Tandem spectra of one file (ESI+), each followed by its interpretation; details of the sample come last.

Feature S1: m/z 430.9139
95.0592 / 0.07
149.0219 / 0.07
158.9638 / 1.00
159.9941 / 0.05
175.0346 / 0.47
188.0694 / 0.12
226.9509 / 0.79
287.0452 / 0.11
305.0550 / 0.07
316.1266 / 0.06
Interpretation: Likely inorganic or metal-containing ion. This scan alone may not settle the call. Elutes at 93 s.

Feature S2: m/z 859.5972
175.0340 / 1.00 = C8H8NaO3+
176.0383 / 0.05
249.0604 / 0.22 = C9H13O8+
327.0787 / 0.15
395.0668 / 0.06
441.2960 / 0.39
442.2990 / 0.15
479.1234 / 0.30
553.1515 / 0.05
631.1634 / 0.06
Interpretation: Ion formula C52H84NaO8+; adduct and structure open. This scan alone may not settle the call. Elutes at 94 s.
Chance of each structure for C26H42O4 [2M+Na]+: Diisononyl phthalate, CC(C)CCCCCCOC(=O)c1ccccc1C(=O)OCCCCCCC(C)C: 29%; Dinonyl phthalate, CCCCCCCCCOC(=O)c1ccccc1C(=O)OCCCCCCCCC: 5%; bis(2-ethylheptyl) benzene-1,2-dicarboxylate, CCCCCC(CC)COC(=O)c1ccccc1C(=O)OCC(CC)CCCCC: 4%; bis(2,6-dimethylheptyl) benzene-1,2-dicarboxylate, CC(C)CCCC(C)COC(=O)c1ccccc1C(=O)OCC(C)CCCC(C)C: 4%; Di(2,6-dimethyl-4-heptyl) phthalate, CC(C)CC(CC(C)C)OC(=O)c1ccccc1C(=O)OC(CC(C)C)CC(C)C: 3%; none of these: 55%

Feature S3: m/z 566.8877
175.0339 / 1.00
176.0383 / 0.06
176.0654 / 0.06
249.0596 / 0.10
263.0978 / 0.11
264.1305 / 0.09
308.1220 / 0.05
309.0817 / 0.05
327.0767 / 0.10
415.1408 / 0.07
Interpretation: Likely inorganic or metal-containing ion. This scan alone may not settle the call. Elutes at 95 s.

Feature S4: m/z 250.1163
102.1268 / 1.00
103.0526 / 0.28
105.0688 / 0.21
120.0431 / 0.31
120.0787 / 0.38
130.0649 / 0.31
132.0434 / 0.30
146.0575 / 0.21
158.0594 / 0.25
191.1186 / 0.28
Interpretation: Formula candidates: C12H16N3O3+ (score 0.53, explains 84%). Under C12H16N3O3+: fragment formulas: 191.1186 C11H15N2O+, 158.0594 C10H8NO+, 146.0575 C9H8NO+, 132.0434 C8H6NO+, 130.0649 C9H8N+, 120.0787 C8H10N+, 120.0431 C7H6NO+, 105.0688 C8H9+, 103.0526 C8H7+. Elutes at 97 s.

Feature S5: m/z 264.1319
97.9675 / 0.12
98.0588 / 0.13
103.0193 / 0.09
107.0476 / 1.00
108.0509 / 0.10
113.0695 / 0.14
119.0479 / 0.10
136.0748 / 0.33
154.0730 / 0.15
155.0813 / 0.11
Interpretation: Formula candidates: C13H18N3O3+ (score 0.51, explains 80%). If right, neutral C13H17N3O3, [M+H]+. Under C13H18N3O3+: fragments: 155.0813 C7H11N2O2+, 136.0748 C8H10NO+, 119.0479 C8H7O+, 113.0695 C5H9N2O+, 107.0476 C7H7O+, 98.0588 C5H8NO+. Elutes at 101 s.

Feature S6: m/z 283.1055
103.0526 / 0.08
110.0704 / 0.38
114.9827 / 0.04
116.0693 / 0.12 = C5H10NO2+ loss of C9H6NNaO
120.0800 / 1.00 = C8H10N+ loss of C6H6NNaO3
121.0829 / 0.07
141.1010 / 0.05 = C7H13N2O+ loss of C7H3NaO2
166.0856 / 0.04 = C9H12NO2+ loss of C5H4NNaO
173.0915 / 0.03
212.1192 / 0.04
Interpretation: Likely cyclo(tyrosyl-prolyl), O=C1NC(Cc2ccc(O)cc2)C(=O)N2CCCC12 or a close isomer (C14H16N2O3, [M+Na]+). Likely class: Carboxylic acids and derivatives. Another ion of the same compound would help confirm this. Elutes at 101 s.

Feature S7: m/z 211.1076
98.0585 / 0.50 = C5H8NO+ loss of C5H7NO2
113.0331 / 0.27 = C4H5N2O2+ loss of C6H10O
113.1059 / 0.35 = C6H13N2+ loss of C4H2O3
114.0899 / 0.21 = C6H12NO+ loss of C4H3NO2
129.0484 / 0.21
141.1018 / 1.00 = C7H13N2O+ loss of C3H2O2
150.0907 / 0.29 = C9H12NO+ loss of CH3NO2
169.0975 / 0.28 = C8H13N2O2+ loss of C2H2O
183.1483 / 0.36
211.1081 / 0.50 = C10H15N2O3+ precursor
Interpretation: Tentative composition C10H15N2O3+. This scan alone may not settle the call. Elutes at 111 s.

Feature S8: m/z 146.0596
103.0535 / 0.17 = C8H7+ loss of HNCO
115.0534 / 0.62
116.0579 / 0.10
117.0565 / 1.00
118.0641 / 0.85 = C8H8N+ loss of CO
128.0498 / 0.11 = C9H6N+ loss of H2O
142.0618 / 0.09
143.0716 / 0.37
144.0791 / 0.36
146.0602 / 0.22 = C9H8NO+ precursor
Interpretation: Ion formula C9H8NO+; adduct and structure open. This scan alone may not settle the call. Elutes at 115 s.

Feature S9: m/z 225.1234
96.0792 / 0.27 = C6H10N+ loss of C5H7NO3
97.9676 / 0.16
110.0705 / 0.29
113.0333 / 0.41 = C4H5N2O2+ loss of C7H12O
113.1061 / 0.74 = C6H13N2+ loss of C5H4O3
116.0696 / 0.57 = C5H10NO2+ loss of C6H7NO
125.0699 / 0.16 = C6H9N2O+ loss of C5H8O2
141.1016 / 1.00 = C7H13N2O+ loss of C4H4O2
211.1085 / 0.12 = C10H15N2O3+ loss of CH2
212.1165 / 0.18
Interpretation: Tentative composition C11H17N2O3+. This scan alone may not settle the call. Elutes at 120 s.

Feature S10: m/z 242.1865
105.0682 / 1.00 = C8H9+ loss of C4H15N3O2
110.0700 / 0.36 = C5H8N3+ loss of C7H16O2
112.0750 / 0.25 = C6H10NO+ loss of C6H14N2O
113.1059 / 0.53 = C6H13N2+ loss of C6H11NO2
120.0796 / 0.35 = C8H10N+ loss of C4H14N2O2
129.0647 / 0.56 = C5H9N2O2+ loss of C7H15N
141.1008 / 0.66 = C7H13N2O+ loss of C5H11NO
157.0439 / 0.21
197.1284 / 0.98 = C10H17N2O2+ loss of C2H7N
225.1598 / 0.34 = C12H21N2O2+ loss of NH3
Interpretation: Tentative composition C12H24N3O2+. This scan alone may not settle the call. Elutes at 121 s.

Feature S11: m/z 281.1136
103.0528 / 0.13 = C8H7+ loss of C5H10N2O5
110.0700 / 0.03
116.0696 / 0.04
120.0797 / 1.00 = C8H10N+ loss of C5H7NO5
121.0830 / 0.10
131.0485 / 0.03
166.0864 / 0.07 = C9H12NO2+ loss of C4H5NO3
Interpretation: Tentatively beta-aspartyl-phenylalanine, NC(CC(=O)NC(Cc1ccccc1)C(=O)O)C(=O)O (C13H16N2O5, [M+H]+). Elutes at 125 s.
Chance of each structure for C13H16N2O5 [M+H]+: beta-aspartyl-phenylalanine, NC(CC(=O)NC(Cc1ccccc1)C(=O)O)C(=O)O: 54%; Asp-Phe, NC(CC(=O)O)C(=O)NC(Cc1ccccc1)C(=O)O: 6%; none of these: 40%

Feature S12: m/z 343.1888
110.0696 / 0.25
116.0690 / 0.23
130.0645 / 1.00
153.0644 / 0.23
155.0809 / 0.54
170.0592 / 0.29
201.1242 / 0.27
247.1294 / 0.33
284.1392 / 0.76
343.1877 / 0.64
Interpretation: By mass alone: 116.0690 C5H10NO2+. Elutes at 126 s.

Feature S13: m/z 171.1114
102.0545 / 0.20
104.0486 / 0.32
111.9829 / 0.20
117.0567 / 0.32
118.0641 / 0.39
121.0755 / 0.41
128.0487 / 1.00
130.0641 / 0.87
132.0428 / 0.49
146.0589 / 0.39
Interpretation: Tentative composition C8H15N2O2+. Some main peaks are unassigned, so the spectrum may be mixed. Elutes at 127 s.

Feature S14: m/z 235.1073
103.0527 / 0.27 = C8H7+ loss of C4H8N2O3
105.0683 / 0.22 = C8H9+ loss of C4H6N2O3
120.0798 / 0.46 = C8H10N+ loss of C4H5NO3
155.0610 / 0.21 = C10H7N2+ loss of C2H8O3
156.0635 / 0.32 = C7H10NO3+ loss of C5H5N
158.0775 / 0.09
184.0943 / 0.22
185.0923 / 0.08 = C8H13N2O3+ loss of C4H2
191.1182 / 0.09 = C11H15N2O+ loss of CO2
213.1213 / 1.00
Interpretation: Tentative composition C12H15N2O3+. This scan alone may not settle the call. Elutes at 132 s.

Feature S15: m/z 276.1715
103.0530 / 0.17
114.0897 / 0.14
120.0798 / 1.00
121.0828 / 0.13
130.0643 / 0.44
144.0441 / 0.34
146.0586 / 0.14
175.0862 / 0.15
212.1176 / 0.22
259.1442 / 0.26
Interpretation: Formula candidates: C15H22N3O2+ (score 0.24, explains 89%); C12H26N3O2S+ (score 0.10, explains 78%). Precursor loses NH3 to 259.1442. Elutes at 143 s.

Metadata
Sample origin: Photorhabdus or Xenorhabdus
Instrument: impact
Preparation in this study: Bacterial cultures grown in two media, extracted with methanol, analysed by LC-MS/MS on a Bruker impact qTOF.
Material: bacterial culture extract
Extract: methanol
Method: Bruker impact qTOF LC-MS/MS
Project: PhotoXeno Thai screen
Repository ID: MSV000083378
